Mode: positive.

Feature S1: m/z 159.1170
m/z 90.9767 I 0.487
m/z 91.0542 I 0.042 = C7H7+ (loss of C5H8)
m/z 100.0756 I 0.067
m/z 117.0700 I 0.119 = C9H9+ (loss of C3H6)
m/z 117.9595 I 0.087
m/z 129.0693 I 0.027 = C10H9+ (loss of C2H6)
m/z 130.0779 I 0.099 = C10H10+•
m/z 131.0856 I 0.651 = C10H11+ (loss of C2H4)
m/z 135.9706 I 0.035
m/z 159.1169 I 1.000 = C12H15+ (precursor)
Annotation?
Ion formula C12H15+; adduct and structure open. This scan alone may not settle the call. (p = 0.98). Retention time: 7.6 min.

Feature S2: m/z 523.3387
m/z 67.0545 I 0.062 = C5H7+
m/z 69.0701 I 0.047 = C5H9+
m/z 81.0700 I 0.083 = C6H9+
m/z 95.0853 I 0.106 = C7H11+
m/z 97.1012 I 0.048 = C7H13+
m/z 98.9841 I 0.555 = H4O4P+
m/z 109.1009 I 0.060 = C8H13+
m/z 155.0102 I 1.000 = C3H8O5P+
m/z 173.0210 I 0.228 = C3H10O6P+
m/z 229.0461 I 0.103 = C6H14O7P+
Annotation?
Tentative composition C26H52O8P+. Likely class: Glycerophospholipids. (p = 0.74). Retention time: 7.6 min.

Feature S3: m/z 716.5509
m/z 57.0703 I 0.313 = C4H9+
m/z 71.0857 I 0.240 = C5H11+
m/z 73.0651 I 0.089 = C4H9O+
m/z 85.1011 I 0.215 = C6H13+
m/z 89.0597 I 1.000 = C4H9O2+
m/z 97.1011 I 0.074 = C7H13+
m/z 133.0859 I 0.531 = C6H13O3+
m/z 177.1115 I 0.116 = C8H17O4+
m/z 448.7616 I 0.067
m/z 585.1816 I 0.066
What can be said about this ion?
Tentatively CCCCCCCCCCCCCCOCCOCCOCCOCCOCCOCCOCCOCCOCCOCCOCCO or a related isomer (C36H74O12, [M+NH4]+). Likely class: Organooxygen compounds. (p = 0.56). Retention time: 7.8 min.
Ranked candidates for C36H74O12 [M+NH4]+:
CCCCCCCCCCCCCCOCCOCCOCCOCCOCCOCCOCCOCCOCCOCCOCCO, p=56%
something else, p=44%

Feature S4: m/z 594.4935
m/z 55.0548 I 0.106 = C4H7+
m/z 73.0650 I 1.000 = C4H9O+
m/z 145.1222 I 0.151 = C8H17O2+
m/z 319.3656 I 0.022
What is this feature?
Tentative composition C32H68NO8+. (p = 0.52). Retention time: 8.0 min.
Ranked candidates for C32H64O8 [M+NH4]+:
1,6,11,16,21,26,31,36-octaoxacyclotetracontane, C1CCOCCCCOCCCCOCCCCOCCCCOCCCCOCCCCOCCCCOC1, p=32%
something else, p=68%

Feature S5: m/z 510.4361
m/z 57.0703 I 0.235 = C4H9+
m/z 60.0241 I 0.067
m/z 61.9714 I 0.057
m/z 71.0858 I 0.252 = C5H11+
m/z 85.1013 I 0.167 = C6H13+
m/z 89.0597 I 1.000
m/z 133.0855 I 0.412
m/z 177.1118 I 0.161
m/z 212.1373 I 0.062
m/z 283.1756 I 0.139 = C12H27O7+
Which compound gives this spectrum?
Tentatively CCCCCCCCCCCCCCCOCCOCCOCCOCCOCCOCCO or a related isomer (C27H56O7, [M+NH4]+). Likely class: Organooxygen compounds. (p = 0.53). Retention time: 8.3 min.
Ranked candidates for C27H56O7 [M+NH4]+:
CCCCCCCCCCCCCCCOCCOCCOCCOCCOCCOCCO, p=38%
something else, p=62%

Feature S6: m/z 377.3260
m/z 57.0704 I 0.254 = C4H9+
m/z 71.0858 I 0.263 = C5H11+
m/z 85.1013 I 0.179 = C6H13+
m/z 86.0601 I 0.588
m/z 89.0597 I 1.000
m/z 119.0856 I 0.195 = C9H11+
m/z 133.0859 I 0.400
m/z 145.1012 I 0.322 = C11H13+
m/z 146.1046 I 0.207
m/z 195.1226 I 0.352 = C8H19O5+ (loss of C13H26)
Which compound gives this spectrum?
Tentatively 2-[2-[2-(2-tridecoxyethoxy)ethoxy]ethoxy]ethanol, CCCCCCCCCCCCCOCCOCCOCCOCCO or a related isomer (C21H44O5, [M+H]+). Likely class: Organooxygen compounds. (p = 0.54). Retention time: 7.4 min.
Ranked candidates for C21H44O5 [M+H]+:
2-[2-[2-(2-tridecoxyethoxy)ethoxy]ethoxy]ethanol, CCCCCCCCCCCCCOCCOCCOCCOCCO, p=54%
something else, p=46%

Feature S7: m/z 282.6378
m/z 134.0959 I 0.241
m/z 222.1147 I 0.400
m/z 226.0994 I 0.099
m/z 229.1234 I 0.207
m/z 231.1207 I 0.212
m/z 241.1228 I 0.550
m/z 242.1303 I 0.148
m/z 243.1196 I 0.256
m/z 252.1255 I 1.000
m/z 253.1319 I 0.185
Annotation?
No confident formula. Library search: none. Retention time: 8.2 min.

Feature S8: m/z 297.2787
m/z 57.0703 I 0.620 = C4H9+
m/z 69.0702 I 0.968 = C5H9+
m/z 81.0700 I 0.742 = C6H9+
m/z 83.0856 I 0.887 = C6H11+
m/z 95.0855 I 0.795 = C7H11+
m/z 97.1012 I 0.797 = C7H13+
m/z 121.1011 I 0.718 = C9H13+ (loss of C10H24O2)
m/z 135.1167 I 0.763 = C10H15+ (loss of C9H22O2)
m/z 247.2419 I 1.000 = C18H31+ (loss of CH6O2)
m/z 265.2525 I 0.617 = C18H33O+ (loss of CH4O)
What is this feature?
A weak lead: FA 18:1 methyl ester, C19H36O2, [M+H]+. (p = 0.65). Retention time: 8.0 min.

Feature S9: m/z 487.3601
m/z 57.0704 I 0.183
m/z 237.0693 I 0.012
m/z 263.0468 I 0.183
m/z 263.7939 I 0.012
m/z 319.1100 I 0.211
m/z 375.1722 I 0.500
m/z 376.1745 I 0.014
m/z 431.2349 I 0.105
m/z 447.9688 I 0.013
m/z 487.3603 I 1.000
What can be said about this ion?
Ion formula C25H52NaO7+; adduct and structure open. Another ion of the same compound would help confirm this. Retention time: 7.4 min.

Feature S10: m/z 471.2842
m/z 148.9972 I 0.123 = C2H7NaO4P+
m/z 205.0236 I 0.206 = C5H11NaO5P+
m/z 363.2878 I 0.132 = C21H40NaO3+ (loss of C2H5O3P)
m/z 382.6911 I 0.041
m/z 471.2834 I 1.000 = C23H45NaO6P+ (precursor)
Which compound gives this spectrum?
Ion C23H45NaO6P+, likely [M+Na]+ of C23H45O6P; structure open. (p = 0.84). Retention time: 7.9 min.
Ranked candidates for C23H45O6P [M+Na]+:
CCCCCCCCC=CCCCCCCCC1OCC(COP(=O)(OC)OC)O1, p=6%
CCCCCCCCC=CCCCCCCCC1OCC(COP(=O)(O)OCC)O1 (in silico), p=4%
something else, p=90%

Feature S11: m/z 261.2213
m/z 79.0544 I 0.237 = C6H7+ (loss of C12H22O)
m/z 81.0698 I 0.298 = C6H9+ (loss of C12H20O)
m/z 93.0698 I 0.282 = C7H9+ (loss of C11H20O)
m/z 121.1011 I 0.388 = C9H13+ (loss of C9H16O)
m/z 131.0854 I 0.243 = C10H11+ (loss of C8H18O)
m/z 135.1171 I 0.274 = C10H15+ (loss of C8H14O)
m/z 145.1011 I 0.245 = C11H13+ (loss of C7H16O)
m/z 173.1319 I 0.250 = C13H17+ (loss of C5H12O)
m/z 243.2111 I 0.596 = C18H27+ (loss of H2O)
m/z 261.2212 I 1.000 = C18H29O+ (precursor)
Identity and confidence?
A weak lead: FA 18:3, C18H30O2, [M+H-H2O]+. (p = 0.54). Retention time: 7.6 min.

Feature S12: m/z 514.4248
m/z 81.0702 I 0.105 = C6H9+
m/z 86.0964 I 1.000 = C5H12N+
m/z 95.0852 I 0.102 = C7H11+
m/z 107.0856 I 0.091 = C8H11+
m/z 123.1170 I 0.078 = C9H15+
m/z 132.1019 I 0.563 = C6H14NO2+
m/z 239.8257 I 0.062
m/z 366.8216 I 0.063
m/z 383.3323 I 0.096
m/z 514.4258 I 0.178 = C33H56NO3+ (precursor)
Identity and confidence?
Tentative composition C33H56NO3+. (p = 0.83). Retention time: 7.8 min.

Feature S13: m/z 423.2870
m/z 69.0702 I 0.201 = C5H9+
m/z 83.0856 I 0.184 = C6H11+
m/z 95.0856 I 0.234 = C7H11+
m/z 97.1011 I 0.161 = C7H13+
m/z 98.9842 I 0.454 = H4O4P+
m/z 109.1012 I 0.150 = C8H13+
m/z 111.0805 I 0.149 = C7H11O+
m/z 119.0853 I 0.157 = C9H11+
m/z 155.0103 I 1.000 = C3H8O5P+
m/z 183.0417 I 0.718 = C5H12O5P+
What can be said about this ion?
Likely the lipid LPA O-18:1 (C21H43O6P, [M+H]+). (p = 0.73). Retention time: 7.5 min.

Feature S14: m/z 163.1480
m/z 72.9373 I 0.278
m/z 81.0700 I 0.172 = C6H9+ (loss of C6H10)
m/z 93.0697 I 0.365 = C7H9+ (loss of C5H10)
m/z 95.0854 I 0.209 = C7H11+ (loss of C5H8)
m/z 105.0336 I 0.207
m/z 107.0855 I 0.948 = C8H11+ (loss of C4H8)
m/z 113.9636 I 1.000
m/z 121.1010 I 0.226 = C9H13+ (loss of C3H6)
m/z 131.9738 I 0.366
m/z 163.1483 I 0.974 = C12H19+ (precursor)
Best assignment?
Ion formula C12H19+; adduct and structure open. (p = 0.99). Retention time: 8.1 min.

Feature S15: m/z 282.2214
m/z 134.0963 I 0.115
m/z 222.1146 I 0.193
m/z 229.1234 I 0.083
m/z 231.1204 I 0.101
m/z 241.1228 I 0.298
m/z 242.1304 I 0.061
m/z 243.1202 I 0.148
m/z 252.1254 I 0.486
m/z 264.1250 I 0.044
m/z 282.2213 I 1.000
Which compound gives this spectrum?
Ion formula C20H28N+; adduct and structure open. This scan alone may not settle the call. Some main peaks are unassigned, so the spectrum may be mixed. Retention time: 8.2 min.

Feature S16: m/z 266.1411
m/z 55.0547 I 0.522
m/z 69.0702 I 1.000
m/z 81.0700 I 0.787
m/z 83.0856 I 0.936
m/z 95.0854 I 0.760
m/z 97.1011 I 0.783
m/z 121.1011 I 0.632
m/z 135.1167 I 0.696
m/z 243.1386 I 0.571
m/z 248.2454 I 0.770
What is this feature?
Fragments with one fitting formula: 135.1167 C10H15+, 121.1011 C9H13+, 97.1011 C7H13+, 95.0854 C7H11+, 83.0856 C6H11+, 81.0700 C6H9+, 69.0702 C5H9+, 55.0547 C4H7+. Candidate ion formulas, none certain: C14H21ClN3+ (score 0.10, explains 72%). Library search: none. Retention time: 8.3 min.

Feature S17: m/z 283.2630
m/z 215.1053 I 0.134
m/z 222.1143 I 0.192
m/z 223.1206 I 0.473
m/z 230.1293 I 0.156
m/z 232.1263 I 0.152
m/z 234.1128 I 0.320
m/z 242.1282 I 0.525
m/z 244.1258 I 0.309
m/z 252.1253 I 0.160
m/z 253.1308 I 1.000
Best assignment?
Ion formula C18H35O2+; adduct and structure open. This scan alone may not settle the call. Some main peaks are unassigned, so the spectrum may be mixed. Retention time: 7.7 min.

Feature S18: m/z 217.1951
m/z 80.9479 I 0.513
m/z 90.9767 I 0.154
m/z 95.0855 I 0.223 = C7H11+ (loss of C9H14)
m/z 107.0853 I 0.161 = C8H11+ (loss of C8H14)
m/z 109.1011 I 0.304 = C8H13+ (loss of C8H12)
m/z 121.1009 I 0.210 = C9H13+ (loss of C7H12)
m/z 133.1009 I 0.144 = C10H13+ (loss of C6H12)
m/z 147.1169 I 0.231 = C11H15+ (loss of C5H10)
m/z 161.1322 I 0.498 = C12H17+ (loss of C4H8)
m/z 217.1949 I 1.000 = C16H25+ (precursor)
Identity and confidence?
Ion formula C16H25+; adduct and structure open. (p = 1.00). Retention time: 8.1 min.

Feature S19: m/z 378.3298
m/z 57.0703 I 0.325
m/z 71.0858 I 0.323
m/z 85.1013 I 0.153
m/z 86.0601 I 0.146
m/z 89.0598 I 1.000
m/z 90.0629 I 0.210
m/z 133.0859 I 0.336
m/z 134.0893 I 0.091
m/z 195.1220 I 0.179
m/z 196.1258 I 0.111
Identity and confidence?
Ion C21H45O5+, likely [M+H]+ of C21H44O5; structure open. Likely class: Organooxygen compounds. The selected precursor is its M+1 isotope peak. (p = 0.86). Retention time: 7.4 min.

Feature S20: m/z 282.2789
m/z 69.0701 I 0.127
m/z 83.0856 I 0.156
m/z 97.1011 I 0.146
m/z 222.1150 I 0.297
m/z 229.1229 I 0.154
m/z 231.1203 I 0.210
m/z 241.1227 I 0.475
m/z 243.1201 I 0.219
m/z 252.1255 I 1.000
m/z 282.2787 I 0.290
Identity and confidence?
Tentative composition C18H36NO+. Some main peaks are unassigned, so the spectrum may be mixed. Retention time: 7.9 min.

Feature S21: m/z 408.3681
m/z 57.0702 I 0.227 = C4H9+
m/z 71.0858 I 0.229 = C5H11+
m/z 83.0855 I 0.044 = C6H11+
m/z 85.1012 I 0.166 = C6H13+
m/z 89.0597 I 1.000
m/z 111.1175 I 0.052 = C8H15+
m/z 133.0856 I 0.426
m/z 135.0204 I 0.050
m/z 195.1230 I 0.258 = C8H19O5+
m/z 391.3427 I 0.252 = C22H47O5+ (loss of NH3)
What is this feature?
Tentatively 2-[2-[2-(2-tetradecoxyethoxy)ethoxy]ethoxy]ethanol, CCCCCCCCCCCCCCOCCOCCOCCOCCO or a related isomer (C22H46O5, [M+NH4]+). Likely class: Organooxygen compounds. (p = 0.69). Retention time: 8.0 min.
Ranked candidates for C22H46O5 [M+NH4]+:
2-[2-[2-(2-tetradecoxyethoxy)ethoxy]ethoxy]ethanol, CCCCCCCCCCCCCCOCCOCCOCCOCCO, p=69%
something else, p=31%

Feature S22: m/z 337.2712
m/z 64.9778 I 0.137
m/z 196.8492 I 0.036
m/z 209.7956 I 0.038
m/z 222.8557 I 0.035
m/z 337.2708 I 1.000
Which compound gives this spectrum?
Ion formula C19H38NaO3+; adduct and structure open. Another ion of the same compound would help confirm this. Retention time: 8.0 min.

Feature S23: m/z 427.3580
m/z 69.0701 I 0.233 = C5H9+
m/z 83.0856 I 0.102 = C6H11+
m/z 97.1010 I 0.072 = C7H13+
m/z 149.0962 I 0.068 = C10H13O+
m/z 163.1115 I 0.061 = C11H15O+
m/z 165.0909 I 1.000 = C10H13O2+
m/z 177.0908 I 0.070 = C11H13O2+
m/z 191.1063 I 0.080 = C12H15O2+
m/z 205.1223 I 0.122 = C13H17O2+
m/z 427.3583 I 0.064 = C29H47O2+ (precursor)
What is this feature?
Ion C29H47O2+, likely [M+H]+ of C29H46O2; structure open. Likely class: Prenol lipids. (p = 0.85). Retention time: 8.1 min.
Ranked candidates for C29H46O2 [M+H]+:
CC(C)=CCCC(C)=CCCC(C)CCCC1(C)CCc2c(C)c(O)c(C)c(C)c2O1, p=49%
something else, p=51%

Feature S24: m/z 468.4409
m/z 57.0702 I 0.038 = C4H9+
m/z 62.0604 I 0.199 = C2H8NO+
m/z 84.0807 I 0.076 = C5H10N+
m/z 85.0647 I 0.094 = C5H9O+
m/z 102.0912 I 0.218 = C5H12NO+
m/z 184.8871 I 0.037
m/z 311.2940 I 0.644 = C20H39O2+ (loss of C9H19NO)
m/z 328.3200 I 0.090 = C20H42NO2+ (loss of C9H16O)
m/z 368.3517 I 0.847 = C23H46NO2+ (loss of C6H12O)
m/z 468.4406 I 1.000 = C29H58NO3+ (precursor)
What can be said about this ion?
[M+H]+ of C29H57NO3; probably CCCCCCCCCCCCCCCCCC(=O)OCCN1C(C)(C)CC(O)CC1(C)C or a near isomer. Likely class: Fatty Acyls. (p = 0.72). Retention time: 8.1 min.
Ranked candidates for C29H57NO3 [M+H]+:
CCCCCCCCCCCCCCCCCC(=O)OCCN1C(C)(C)CC(O)CC1(C)C, p=72%
something else, p=28%

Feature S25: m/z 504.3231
m/z 57.0703 I 0.259 = C4H9+
m/z 88.0391 I 0.069
m/z 263.0470 I 0.099 = C13H12O4P+
m/z 307.3139 I 0.071
m/z 319.1101 I 0.377 = C17H20O4P+ (loss of C12H27N)
m/z 340.2725 I 0.067
m/z 375.1728 I 1.000 = C21H28O4P+ (loss of C8H19N)
m/z 431.2334 I 0.306 = C25H36O4P+ (loss of C4H11N)
m/z 487.2975 I 0.175 = C29H44O4P+ (loss of NH3)
Identity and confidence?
Tentatively CC(C)(C)c1cc2c(c(C(C)(C)C)c1)OP(=O)(O)Oc1c(cc(C(C)(C)C)cc1C(C)(C)C)C2 (C29H43O4P, [M+NH4]+). (p = 0.62). Retention time: 7.4 min.
Ranked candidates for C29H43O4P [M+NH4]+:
CC(C)(C)c1cc2c(c(C(C)(C)C)c1)OP(=O)(O)Oc1c(cc(C(C)(C)C)cc1C(C)(C)C)C2, p=62%
something else, p=38%

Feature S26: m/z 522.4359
m/z 55.0548 I 0.115 = C4H7+
m/z 68.0467 I 0.025
m/z 73.0651 I 1.000 = C4H9O+
m/z 129.1205 I 0.031
m/z 145.1224 I 0.143 = C8H17O2+
m/z 310.9631 I 0.027
What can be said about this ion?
Tentative composition C28H60NO7+. Another ion of the same compound would help confirm this. (p = 0.73). Retention time: 7.4 min.

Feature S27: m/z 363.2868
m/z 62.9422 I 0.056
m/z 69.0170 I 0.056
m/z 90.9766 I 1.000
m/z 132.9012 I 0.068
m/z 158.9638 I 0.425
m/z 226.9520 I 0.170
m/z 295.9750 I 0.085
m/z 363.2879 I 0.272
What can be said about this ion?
Ion formula C21H40NaO3+; adduct and structure open. Another ion of the same compound would help confirm this. Some main peaks are unassigned, so the spectrum may be mixed. Retention time: 8.4 min.

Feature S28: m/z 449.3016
m/z 67.0546 I 0.069 = C5H7+
m/z 81.0700 I 0.172 = C6H9+
m/z 83.0856 I 0.078 = C6H11+
m/z 95.0856 I 0.204 = C7H11+
m/z 98.9841 I 0.563 = H4O4P+
m/z 109.1012 I 0.116 = C8H13+
m/z 127.0156 I 0.229 = C2H8O4P+
m/z 155.0103 I 1.000 = C3H8O5P+
m/z 183.0416 I 0.763 = C5H12O5P+
m/z 201.0518 I 0.089 = C5H14O6P+
Identity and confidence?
A weak lead: LPA O-20:2, C23H45O6P, [M+H]+. (p = 0.66). Retention time: 7.8 min.

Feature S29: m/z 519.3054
m/z 71.9608 I 0.065
m/z 176.9926 I 0.814 = C3H7NaO5P+
m/z 195.0029 I 0.342 = C3H9NaO6P+
m/z 251.0292 I 0.678 = C6H13NaO7P+
m/z 409.8815 I 0.090
m/z 427.2570 I 0.290 = C21H41NaO5P+ (loss of C3H8O3)
m/z 445.2709 I 0.108 = C23H42O6P+ (loss of CH7NaO2)
m/z 489.7626 I 0.081
m/z 519.3066 I 1.000 = C24H49NaO8P+ (precursor)
What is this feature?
A weak lead: LPG O-18:1, C24H49O8P, [M+Na]+. (p = 0.53). Retention time: 7.4 min.

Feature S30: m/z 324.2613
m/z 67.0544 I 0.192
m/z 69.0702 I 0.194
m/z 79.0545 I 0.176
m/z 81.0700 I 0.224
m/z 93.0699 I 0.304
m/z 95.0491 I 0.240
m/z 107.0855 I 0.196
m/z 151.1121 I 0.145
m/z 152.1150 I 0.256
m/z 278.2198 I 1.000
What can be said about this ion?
Tentative composition C20H35O3+. The selected precursor is its M+1 isotope peak. (p = 0.72). Retention time: 7.9 min.

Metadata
Source given for the study: environmental samples
Instrument: Q Exactive
Preparation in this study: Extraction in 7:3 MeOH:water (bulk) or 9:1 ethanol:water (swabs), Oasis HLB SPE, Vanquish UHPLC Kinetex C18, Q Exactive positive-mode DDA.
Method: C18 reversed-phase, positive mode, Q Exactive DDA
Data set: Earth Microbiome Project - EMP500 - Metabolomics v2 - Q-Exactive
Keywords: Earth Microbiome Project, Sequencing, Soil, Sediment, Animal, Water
